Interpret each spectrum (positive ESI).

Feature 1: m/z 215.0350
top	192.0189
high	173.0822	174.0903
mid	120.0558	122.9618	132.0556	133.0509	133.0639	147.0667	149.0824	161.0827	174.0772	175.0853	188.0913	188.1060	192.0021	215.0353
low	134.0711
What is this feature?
Small ions: 132.0556 C7H6N3+, 120.0558 C6H6N3+. Observed at 465 s.

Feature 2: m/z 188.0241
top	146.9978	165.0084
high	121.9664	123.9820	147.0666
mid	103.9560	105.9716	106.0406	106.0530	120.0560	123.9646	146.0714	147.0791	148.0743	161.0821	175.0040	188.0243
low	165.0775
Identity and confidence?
Small ions: 120.0560 C6H6N3+, 106.0406 C5H4N3+. Observed at 465 s.

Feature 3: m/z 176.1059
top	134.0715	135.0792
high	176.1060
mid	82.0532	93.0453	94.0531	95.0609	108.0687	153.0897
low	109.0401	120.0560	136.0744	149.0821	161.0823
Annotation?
Small ions: 134.0715 C7H8N3+. Observed at 467 s.

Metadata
Mass spectrometer: Q Exactive
Study design: Twenty-five common xenobiotics were spiked at several amounts into coastal seawater and stored at pH 2 or pH 7 for 20 h. Samples were then extracted on PPL resin to test extraction efficiency and possible hydrolytic degradation.
Run type: blank
Title: Ocean Xenobiotoc PPL Extraction Efficiency Experiment
